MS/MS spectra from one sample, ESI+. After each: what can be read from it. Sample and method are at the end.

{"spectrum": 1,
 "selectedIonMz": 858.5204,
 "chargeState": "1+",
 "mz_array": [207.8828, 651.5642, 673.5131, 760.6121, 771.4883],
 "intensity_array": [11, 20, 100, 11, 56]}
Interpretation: The ion is C46H78NNaO10P+. This ion alone may not settle the call. Elutes at 8.4 min.

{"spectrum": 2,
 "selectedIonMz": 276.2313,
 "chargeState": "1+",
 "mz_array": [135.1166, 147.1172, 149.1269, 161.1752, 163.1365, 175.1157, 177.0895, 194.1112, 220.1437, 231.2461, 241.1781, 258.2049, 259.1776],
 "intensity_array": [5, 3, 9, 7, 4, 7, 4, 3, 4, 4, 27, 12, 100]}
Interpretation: The ion is C18H30NO+. This scan alone may not settle the call. Some main peaks are unassigned, so the spectrum may be mixed. Elutes at 8.5 min.

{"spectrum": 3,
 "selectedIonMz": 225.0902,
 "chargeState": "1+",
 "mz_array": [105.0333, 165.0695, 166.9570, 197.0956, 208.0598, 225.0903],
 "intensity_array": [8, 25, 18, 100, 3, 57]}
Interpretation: Tentatively methyl 2-hydroxy-2,2-diphenylacetate, COC(=O)C(O)(c1ccccc1)c1ccccc1 (C15H14O3, [M+H-H2O]+). Elutes at 8.6 min.
Ranked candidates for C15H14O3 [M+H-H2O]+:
- methyl 2-hydroxy-2,2-diphenylacetate, COC(=O)C(O)(c1ccccc1)c1ccccc1: 0.68
- not listed: 0.32
Assigned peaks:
- 105.0333: C7H5O+
- 165.0695: C13H9+ (loss of C2H4O2)
- 197.0956: C14H13O+ (loss of CO)
- 225.0903: C15H13O2+ precursor

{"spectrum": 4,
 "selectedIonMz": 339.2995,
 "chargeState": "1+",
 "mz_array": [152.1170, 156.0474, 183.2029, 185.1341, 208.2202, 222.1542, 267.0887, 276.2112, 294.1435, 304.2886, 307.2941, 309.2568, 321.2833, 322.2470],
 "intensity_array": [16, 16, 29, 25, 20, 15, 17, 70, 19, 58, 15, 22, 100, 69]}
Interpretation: Best ion formula, uncertain: C20H39N2O2+. This scan alone may not settle the call. Some main peaks are unassigned, so the spectrum may be mixed. Elutes at 8.7 min.

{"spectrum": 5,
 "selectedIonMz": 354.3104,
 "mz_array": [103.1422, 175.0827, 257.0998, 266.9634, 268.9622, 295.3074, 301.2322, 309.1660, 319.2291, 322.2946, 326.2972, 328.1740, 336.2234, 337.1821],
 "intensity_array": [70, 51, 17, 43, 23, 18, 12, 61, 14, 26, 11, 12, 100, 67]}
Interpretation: Likely siloxane background ion. This scan alone may not settle the call. Elutes at 8.8 min.

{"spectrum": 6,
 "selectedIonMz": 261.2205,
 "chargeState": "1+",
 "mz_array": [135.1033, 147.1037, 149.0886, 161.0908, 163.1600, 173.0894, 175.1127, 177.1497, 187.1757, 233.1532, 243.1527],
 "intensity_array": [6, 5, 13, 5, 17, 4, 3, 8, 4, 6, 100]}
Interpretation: The ion is C18H29O+. This scan alone may not settle the call. Some main peaks are unassigned, so the spectrum may be mixed. Elutes at 8.8 min.

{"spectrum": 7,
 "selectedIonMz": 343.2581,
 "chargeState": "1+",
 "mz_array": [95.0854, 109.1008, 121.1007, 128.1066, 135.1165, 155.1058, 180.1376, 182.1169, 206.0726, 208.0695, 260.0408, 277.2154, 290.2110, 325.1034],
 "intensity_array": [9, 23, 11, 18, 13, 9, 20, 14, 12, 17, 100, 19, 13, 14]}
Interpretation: Low-mass fragments fit 135.1165 C10H15+, 128.1066 C7H14NO+, 121.1007 C9H13+, 109.1008 C8H13+, 95.0854 C7H11+. Elutes at 8.8 min.

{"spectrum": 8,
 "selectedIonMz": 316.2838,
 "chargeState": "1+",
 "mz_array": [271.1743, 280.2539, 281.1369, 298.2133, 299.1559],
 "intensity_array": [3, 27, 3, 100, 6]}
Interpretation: Best ion formula, uncertain: C18H38NO3+. This scan alone may not settle the call. Some main peaks are unassigned, so the spectrum may be mixed. Elutes at 9.0 min.

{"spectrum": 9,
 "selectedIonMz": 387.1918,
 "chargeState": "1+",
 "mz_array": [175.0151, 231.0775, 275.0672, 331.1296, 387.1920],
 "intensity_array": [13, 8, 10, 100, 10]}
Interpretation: Losses from the precursor: C4H8 to 331.1296. Tentative formulas, best first: C19H32O6P+ (score 0.33, explains 100%). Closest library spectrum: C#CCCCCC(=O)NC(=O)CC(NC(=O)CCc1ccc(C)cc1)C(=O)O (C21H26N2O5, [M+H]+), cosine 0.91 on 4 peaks; too weak to name it. Elutes at 9.0 min.

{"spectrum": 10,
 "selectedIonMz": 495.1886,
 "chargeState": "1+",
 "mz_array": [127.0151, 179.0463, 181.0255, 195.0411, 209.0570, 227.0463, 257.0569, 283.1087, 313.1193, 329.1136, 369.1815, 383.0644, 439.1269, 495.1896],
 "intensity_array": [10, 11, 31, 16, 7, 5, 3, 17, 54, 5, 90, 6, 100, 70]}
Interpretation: Losses from the precursor: C4H8 to 439.1269. Tentative formulas, best first: C21H37O9P2+ (score 0.78, explains 96%). If right, neutral C21H36O9P2, [M+H]+. Assuming C21H37O9P2+: main product ions: 439.1269 C17H29O9P2+, 383.0644 C13H21O9P2+, 369.1815 C19H30O5P+, 329.1136 C15H22O6P+, 313.1193 C15H22O5P+, 283.1087 C14H20O4P+, 227.0463 C10H12O4P+, 209.0570 C7H14O5P+, 195.0411 C6H12O5P+, 181.0255 C5H10O5P+, 179.0463 C6H12O4P+, 127.0151 C2H8O4P+. Elutes at 9.1 min.

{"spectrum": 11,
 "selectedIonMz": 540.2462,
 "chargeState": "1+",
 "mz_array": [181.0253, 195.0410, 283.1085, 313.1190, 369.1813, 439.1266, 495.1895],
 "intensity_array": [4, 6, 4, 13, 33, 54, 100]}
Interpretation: Losses from the precursor: C2H7N to 495.1895. Tentative formulas, best first: C23H44NO9P2+ (score 0.39, explains 100%); C28H40NNaO6P+ (score 0.11, explains 100%). Elutes at 9.2 min.

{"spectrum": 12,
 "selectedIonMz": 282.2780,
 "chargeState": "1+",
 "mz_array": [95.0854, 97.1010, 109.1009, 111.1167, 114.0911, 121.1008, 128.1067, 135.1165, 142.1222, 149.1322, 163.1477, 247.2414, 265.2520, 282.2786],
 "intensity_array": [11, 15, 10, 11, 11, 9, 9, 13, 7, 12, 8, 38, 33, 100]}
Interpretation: Tentatively the lipid FA 18:1 amide (C18H35NO, [M+H]+). Elutes at 9.2 min.
Assigned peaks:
- 95.0854: C7H11+
- 97.1010: C7H13+
- 109.1009: C8H13+
- 111.1167: C8H15+
- 114.0911: C6H12NO+
- 121.1008: C9H13+
- 128.1067: C7H14NO+
- 135.1165: C10H15+
- 142.1222: C8H16NO+
- 149.1322: C11H17+
- 247.2414: C18H31+ (loss of H2O + NH3)
- 265.2520: C18H33O+ (loss of NH3)
- 282.2786: C18H36NO+ precursor

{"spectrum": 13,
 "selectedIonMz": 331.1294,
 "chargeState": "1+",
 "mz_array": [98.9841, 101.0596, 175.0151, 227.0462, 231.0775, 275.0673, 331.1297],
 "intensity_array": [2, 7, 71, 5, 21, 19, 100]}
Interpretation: Best ion formula, uncertain: C15H24O6P+. Elutes at 9.2 min.
Ranked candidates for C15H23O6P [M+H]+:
- CCCCOP(=O)(OCC1(CO)COC1)Oc1ccccc1 (in silico): 0.15
- not listed: 0.85
Assigned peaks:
- 101.0596: C5H9O2+
- 175.0151: C6H8O4P+
- 227.0462: C10H12O4P+
- 231.0775: C10H16O4P+
- 275.0673: C11H16O6P+ (loss of C4H8)
- 331.1297: C15H24O6P+ precursor

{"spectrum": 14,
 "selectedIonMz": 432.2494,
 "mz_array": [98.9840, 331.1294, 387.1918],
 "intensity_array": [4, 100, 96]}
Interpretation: Losses from the precursor: C2H7N to 387.1918. Tentative formulas, best first: C21H39NO6P+ (score 0.34, explains 96%). Elutes at 9.3 min.

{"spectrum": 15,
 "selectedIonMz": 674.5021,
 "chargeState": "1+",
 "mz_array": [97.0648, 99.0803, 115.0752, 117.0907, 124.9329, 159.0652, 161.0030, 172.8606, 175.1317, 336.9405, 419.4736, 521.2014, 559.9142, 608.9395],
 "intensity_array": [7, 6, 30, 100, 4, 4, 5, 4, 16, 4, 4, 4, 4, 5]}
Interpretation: Tentatively PPG (11), CC(O)COC(C)COC(C)COC(C)COC(C)COC(C)COC(C)COC(C)COC(C)COC(C)COC(C)CO (C33H68O12, [M+NH4]+). Class: Organooxygen compounds. Elutes at 9.3 min.
Ranked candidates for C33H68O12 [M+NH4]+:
- PPG (11), CC(O)COC(C)COC(C)COC(C)COC(C)COC(C)COC(C)COC(C)COC(C)COC(C)COC(C)CO: 0.68
- not listed: 0.32
Assigned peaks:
- 97.0648: C6H9O+
- 99.0803: C6H11O+
- 115.0752: C6H11O2+
- 117.0907: C6H13O2+
- 175.1317: C9H19O3+

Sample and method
Sample origin: Mus musculus
Acquired on: LTQ Orbitrap Velos
Treatment: wild-type West Nile virus
Method: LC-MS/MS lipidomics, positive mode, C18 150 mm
Strain: C57BL/6J
Extract: MPLEx chloroform/methanol, lipid phase
Material: brain cortex
Time: 4 days
Title: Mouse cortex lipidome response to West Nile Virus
Keywords: omics, lipidomics, WNV
MassIVE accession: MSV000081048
